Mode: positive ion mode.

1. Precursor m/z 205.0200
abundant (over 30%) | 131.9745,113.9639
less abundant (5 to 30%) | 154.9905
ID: Likely inorganic or metal-containing ion. Estimated probability 0.80. Retention time: 13.1 min.

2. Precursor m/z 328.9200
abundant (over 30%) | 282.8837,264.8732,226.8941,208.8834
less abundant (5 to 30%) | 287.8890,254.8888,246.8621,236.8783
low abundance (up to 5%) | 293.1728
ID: Likely inorganic or metal-containing ion. Estimated probability 0.80. Retention time: 13.1 min.

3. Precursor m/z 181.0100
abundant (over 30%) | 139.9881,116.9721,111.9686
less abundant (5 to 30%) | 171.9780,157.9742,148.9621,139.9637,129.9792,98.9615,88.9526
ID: Likely inorganic or metal-containing ion. Estimated probability 0.80. Retention time: 13.1 min.

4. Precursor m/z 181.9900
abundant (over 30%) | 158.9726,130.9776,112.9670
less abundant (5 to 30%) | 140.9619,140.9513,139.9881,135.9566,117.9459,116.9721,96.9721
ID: Likely inorganic or metal-containing ion. Estimated probability 0.80. Retention time: 13.1 min.

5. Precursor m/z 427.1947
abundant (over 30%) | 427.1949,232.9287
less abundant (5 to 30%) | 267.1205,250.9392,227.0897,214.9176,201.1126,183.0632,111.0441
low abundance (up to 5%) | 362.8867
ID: Ion formula C19H32NaO9+; adduct and structure open. This ion alone may not settle the call. Retention time: 13.1 min.

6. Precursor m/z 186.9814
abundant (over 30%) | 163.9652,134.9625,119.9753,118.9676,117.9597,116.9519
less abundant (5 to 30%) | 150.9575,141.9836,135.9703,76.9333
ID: Likely inorganic or metal-containing ion. Estimated probability 0.80. Retention time: 13.1 min.

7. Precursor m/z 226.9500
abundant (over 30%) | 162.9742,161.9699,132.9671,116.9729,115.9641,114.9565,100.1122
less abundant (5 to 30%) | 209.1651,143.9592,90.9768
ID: Likely inorganic or metal-containing ion. Estimated probability 0.80. Retention time: 13.1 min.

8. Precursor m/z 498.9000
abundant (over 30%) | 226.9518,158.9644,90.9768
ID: Likely salt cluster ion: C7H3O10F6Na6+. Estimated probability 0.96. Retention time: 13.0 min.

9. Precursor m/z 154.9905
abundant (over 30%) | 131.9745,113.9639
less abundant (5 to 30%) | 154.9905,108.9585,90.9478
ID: Likely inorganic or metal-containing ion. Estimated probability 0.80. Retention time: 13.1 min.

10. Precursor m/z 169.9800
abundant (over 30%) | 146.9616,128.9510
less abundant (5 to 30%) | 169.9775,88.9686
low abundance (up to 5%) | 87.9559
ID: Likely inorganic or metal-containing ion. Estimated probability 0.80. Retention time: 13.1 min.

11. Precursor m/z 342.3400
abundant (over 30%) | 342.3368 [C21H44NO2+ (precursor)],118.0864 [C5H12NO2+]
less abundant (5 to 30%) | 295.8913,235.8704
ID: Ion formula probably C21H44NO2+. Estimated probability 0.69. Retention time: 13.1 min.

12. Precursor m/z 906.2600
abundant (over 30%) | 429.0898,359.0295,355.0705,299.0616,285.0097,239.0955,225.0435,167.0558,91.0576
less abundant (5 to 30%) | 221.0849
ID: Likely siloxane background ion. Estimated probability 0.95. Retention time: 12.9 min.

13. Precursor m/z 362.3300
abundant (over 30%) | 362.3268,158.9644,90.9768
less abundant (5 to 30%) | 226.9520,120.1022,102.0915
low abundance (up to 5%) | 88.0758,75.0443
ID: By mass alone: 120.1022 C5H14NO2+, 102.0915 C5H12NO+, 88.0758 C4H10NO+. Retention time: 13.0 min.

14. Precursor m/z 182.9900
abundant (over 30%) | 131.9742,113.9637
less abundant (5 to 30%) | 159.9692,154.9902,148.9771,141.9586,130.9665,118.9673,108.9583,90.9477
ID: Likely inorganic or metal-containing ion. Estimated probability 0.80. Retention time: 13.1 min.

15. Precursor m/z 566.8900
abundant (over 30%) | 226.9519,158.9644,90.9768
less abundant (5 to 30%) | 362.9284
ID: Likely inorganic or metal-containing ion. Estimated probability 0.80. Retention time: 13.0 min.

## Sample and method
Source given for the study: environmental samples
Instrument: Q Exactive
Study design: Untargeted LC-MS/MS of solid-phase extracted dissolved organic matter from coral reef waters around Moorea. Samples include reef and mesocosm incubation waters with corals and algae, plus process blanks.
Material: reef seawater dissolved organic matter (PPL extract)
Setting: coral reef, Moorea
Extract: solid-phase extraction (PPL)
Data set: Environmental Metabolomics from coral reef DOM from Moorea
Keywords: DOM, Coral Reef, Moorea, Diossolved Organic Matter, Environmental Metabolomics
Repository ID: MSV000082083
